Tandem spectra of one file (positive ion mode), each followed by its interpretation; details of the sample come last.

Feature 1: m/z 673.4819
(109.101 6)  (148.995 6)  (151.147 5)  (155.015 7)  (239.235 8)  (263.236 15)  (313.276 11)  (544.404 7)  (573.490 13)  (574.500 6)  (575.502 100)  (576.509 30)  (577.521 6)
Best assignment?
Ion formula probably C37H70O8P+. A better scan would help confirm this. Retention 9.6 min.

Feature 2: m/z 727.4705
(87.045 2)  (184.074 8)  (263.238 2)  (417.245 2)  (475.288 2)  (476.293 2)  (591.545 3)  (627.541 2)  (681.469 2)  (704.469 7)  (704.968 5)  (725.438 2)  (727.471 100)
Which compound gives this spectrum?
Losses from the precursor: CH2O2 to 681.469. Small ions: 87.045 C4H7O2+. Retention 10.2 min.

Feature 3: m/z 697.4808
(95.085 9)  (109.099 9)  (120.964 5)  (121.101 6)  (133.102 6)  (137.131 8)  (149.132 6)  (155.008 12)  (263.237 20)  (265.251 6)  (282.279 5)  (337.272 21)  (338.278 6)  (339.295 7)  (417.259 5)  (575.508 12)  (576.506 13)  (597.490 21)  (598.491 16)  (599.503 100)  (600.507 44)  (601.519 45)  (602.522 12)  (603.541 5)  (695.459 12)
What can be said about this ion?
C39H70O8P+; most likely C39H69O8P as [M+H]+. No structure assigned. Class: Glycerophospholipids. A better scan would help confirm this. (p = 0.91). Retention 10.2 min.
Fragment ions: 95.085 C7H11+; 133.102 C10H13+; 263.237 C18H31O+; 575.508 C37H67O4+; 597.490 C39H65O4+; 599.503 C39H67O4+; 601.519 C39H69O4+

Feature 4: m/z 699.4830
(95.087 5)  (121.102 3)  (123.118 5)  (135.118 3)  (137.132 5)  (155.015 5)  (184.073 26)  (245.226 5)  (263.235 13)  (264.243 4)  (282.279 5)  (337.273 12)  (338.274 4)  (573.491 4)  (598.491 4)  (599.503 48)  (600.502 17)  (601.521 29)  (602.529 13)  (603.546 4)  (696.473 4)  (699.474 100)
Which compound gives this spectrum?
Small ions: 135.118 C10H15+, 123.118 C9H15+, 121.102 C9H13+. Retention 9.5 min.

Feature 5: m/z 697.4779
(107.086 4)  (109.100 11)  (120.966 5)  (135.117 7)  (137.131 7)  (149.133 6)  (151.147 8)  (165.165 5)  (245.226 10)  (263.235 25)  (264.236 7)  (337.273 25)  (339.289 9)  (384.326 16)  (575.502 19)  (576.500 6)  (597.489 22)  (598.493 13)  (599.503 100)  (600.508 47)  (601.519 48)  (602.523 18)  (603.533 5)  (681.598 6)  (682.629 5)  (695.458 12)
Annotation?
C39H70O8P+; most likely C39H69O8P as [M+H]+. No structure assigned. Class: Glycerophospholipids. A better scan would help confirm this. (p = 0.85). Retention 9.7 min.
Fragment ions: 107.086 C8H11+; 135.117 C10H15+; 149.133 C11H17+; 165.165 C12H21+; 337.273 C21H37O3+; 339.289 C21H39O3+; 597.489 C39H65O4+; 599.503 C39H67O4+; 601.519 C39H69O4+

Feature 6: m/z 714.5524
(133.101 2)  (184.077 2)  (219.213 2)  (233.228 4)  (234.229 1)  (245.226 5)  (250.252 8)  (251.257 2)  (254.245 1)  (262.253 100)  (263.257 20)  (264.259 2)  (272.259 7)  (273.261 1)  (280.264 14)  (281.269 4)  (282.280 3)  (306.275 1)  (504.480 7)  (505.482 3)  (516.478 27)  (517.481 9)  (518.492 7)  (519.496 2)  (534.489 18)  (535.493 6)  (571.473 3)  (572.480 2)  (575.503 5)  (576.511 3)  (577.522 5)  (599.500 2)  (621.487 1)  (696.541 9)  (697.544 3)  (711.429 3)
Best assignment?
Tentatively the lipid HexCer 34:2;O3 (C40H75NO9, [M+H]+). (p = 0.53). Retention 10.0 min.
Fragment ions: 245.226 C18H29+; 262.253 C18H32N+; 272.259 C16H34NO2+; 280.264 C18H34NO+; 504.480 C33H62NO2+; 516.478 C34H62NO2+; 534.489 C34H64NO3+; 575.503 C37H67O4+; 577.522 C37H69O4+; 696.541 C40H74NO8+

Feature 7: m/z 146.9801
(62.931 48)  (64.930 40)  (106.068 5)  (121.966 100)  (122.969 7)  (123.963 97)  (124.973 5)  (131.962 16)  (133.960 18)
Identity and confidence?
Likely inorganic or metal-containing ion. (p = 0.80). Retention 10.4 min.

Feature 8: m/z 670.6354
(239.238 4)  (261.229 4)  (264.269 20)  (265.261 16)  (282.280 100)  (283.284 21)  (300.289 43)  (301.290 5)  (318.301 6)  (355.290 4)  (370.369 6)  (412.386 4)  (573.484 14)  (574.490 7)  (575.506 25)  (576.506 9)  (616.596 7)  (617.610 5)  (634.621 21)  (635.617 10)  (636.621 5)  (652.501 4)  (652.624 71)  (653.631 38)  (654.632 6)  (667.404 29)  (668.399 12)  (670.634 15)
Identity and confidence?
C41H84NO5+; most likely C41H83NO5 as [M+H]+. No structure assigned. A better scan would help confirm this. (p = 0.93). Retention 10.5 min.
Fragment ions: 239.238 C16H31O+; 264.269 C18H34N+; 282.280 C18H36NO+; 318.301 C18H40NO3+; 370.369 C23H48NO2+; 652.624 C41H82NO4+; 670.634 C41H84NO5+ (precursor)

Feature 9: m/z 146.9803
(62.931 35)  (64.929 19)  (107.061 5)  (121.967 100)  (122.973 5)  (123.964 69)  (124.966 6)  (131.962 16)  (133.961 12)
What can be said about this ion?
Likely inorganic or metal-containing ion. (p = 0.80). Retention 11.0 min.

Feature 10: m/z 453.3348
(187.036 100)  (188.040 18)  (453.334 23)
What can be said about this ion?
Ion formula probably C28H46NaO3+. Another ion of the same compound would help confirm this. (p = 0.70). Retention 10.7 min.
Fragment ions: 187.036 C9H8NaO3+; 453.334 C28H46NaO3+ (precursor)

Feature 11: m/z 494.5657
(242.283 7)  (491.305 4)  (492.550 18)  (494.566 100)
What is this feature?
Composition C34H72N+; not identified further. A better scan would help confirm this. Retention 9.8 min.

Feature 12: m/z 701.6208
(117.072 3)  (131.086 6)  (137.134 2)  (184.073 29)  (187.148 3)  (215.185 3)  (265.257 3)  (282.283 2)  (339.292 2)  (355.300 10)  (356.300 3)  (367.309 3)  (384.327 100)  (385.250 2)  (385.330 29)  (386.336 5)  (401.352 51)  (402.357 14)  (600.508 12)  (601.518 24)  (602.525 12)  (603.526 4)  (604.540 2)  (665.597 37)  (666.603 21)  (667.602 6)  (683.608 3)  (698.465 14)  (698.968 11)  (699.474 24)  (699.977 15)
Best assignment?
Ion formula probably C44H81N2O4+. (p = 0.67). Retention 9.6 min.
Candidates for C44H80N2O4 [M+H]+, with the chance of each: CCCCCCC(O)CCCCCCCCCCC(=O)NCc1cccc(CNC(=O)CCCCCCCCCCC(O)CCCCCC)c1 28%; CCCCCCC(O)CCCCCCCCCCC(=O)NCc1ccc(CNC(=O)CCCCCCCCCCC(O)CCCCCC)cc1 17%; CCCCCCCC(O)CCCCCCCCCC(=O)NCc1cccc(CNC(=O)CCCCCCCCCC(O)CCCCCCC)c1 3%; something else 52%
Fragment ions: 131.086 C10H11+; 184.073 C9H12O4+•; 355.300 C25H39O+; 384.327 C26H42NO+; 401.352 C26H45N2O+; 601.518 C39H69O4+; 665.597 C44H77N2O2+

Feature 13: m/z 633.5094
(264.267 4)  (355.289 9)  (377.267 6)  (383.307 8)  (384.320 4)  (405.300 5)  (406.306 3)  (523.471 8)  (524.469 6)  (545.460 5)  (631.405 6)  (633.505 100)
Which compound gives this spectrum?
Composition C37H70NaO6+; not identified further. Retention 10.8 min.

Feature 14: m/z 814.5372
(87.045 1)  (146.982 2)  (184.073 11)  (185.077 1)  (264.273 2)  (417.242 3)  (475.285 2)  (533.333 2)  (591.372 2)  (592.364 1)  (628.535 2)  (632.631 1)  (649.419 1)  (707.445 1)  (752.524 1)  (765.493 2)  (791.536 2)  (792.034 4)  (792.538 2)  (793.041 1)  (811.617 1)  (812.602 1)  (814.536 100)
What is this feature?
Composition C47H77NO8P+; not identified further. A better scan would help confirm this. Retention 10.6 min.

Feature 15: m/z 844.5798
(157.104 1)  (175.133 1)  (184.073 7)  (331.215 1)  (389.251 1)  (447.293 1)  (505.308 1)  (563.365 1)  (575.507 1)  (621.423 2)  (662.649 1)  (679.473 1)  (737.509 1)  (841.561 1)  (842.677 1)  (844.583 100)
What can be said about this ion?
Ion formula probably C47H84NNaO8P+. Another ion of the same compound would help confirm this. (p = 0.86). Retention 10.5 min.
Fragment ions: 175.133 C9H19O3+; 331.215 C20H29NO3+•; 575.507 C37H67O4+; 737.509 C40H75NaO8P+; 844.583 C47H84NNaO8P+ (precursor)

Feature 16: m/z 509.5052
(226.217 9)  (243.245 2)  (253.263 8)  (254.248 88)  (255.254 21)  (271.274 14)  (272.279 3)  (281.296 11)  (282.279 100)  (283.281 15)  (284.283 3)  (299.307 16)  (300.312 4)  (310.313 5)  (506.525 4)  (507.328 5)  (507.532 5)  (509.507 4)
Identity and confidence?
Tentatively N-[2-(tetradecanoylamino)ethyl]hexadecanamide, CCCCCCCCCCCCCCCC(=O)NCCNC(=O)CCCCCCCCCCCCC or a related isomer (C32H64N2O2, [M+H]+). Class: Fatty Acyls. (p = 0.50). Retention 11.2 min.
Candidates for C32H64N2O2 [M+H]+, with the chance of each: N-[2-(tetradecanoylamino)ethyl]hexadecanamide, CCCCCCCCCCCCCCCC(=O)NCCNC(=O)CCCCCCCCCCCCC 50%; something else 50%
Fragment ions: 226.217 C14H28NO+; 254.248 C16H32NO+; 281.296 C18H37N2+; 282.279 C18H36NO+; 299.307 C18H39N2O+; 310.313 C20H40NO+; 509.507 C32H65N2O2+ (precursor)

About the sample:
Source given for the study: food metagenome
Acquired on: maXis
Sample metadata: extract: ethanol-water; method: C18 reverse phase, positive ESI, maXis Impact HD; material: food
Title: GFOP - Food - Plate1-26;28
Keywords: Food, Global FoodOmics, GFOP, Beverage
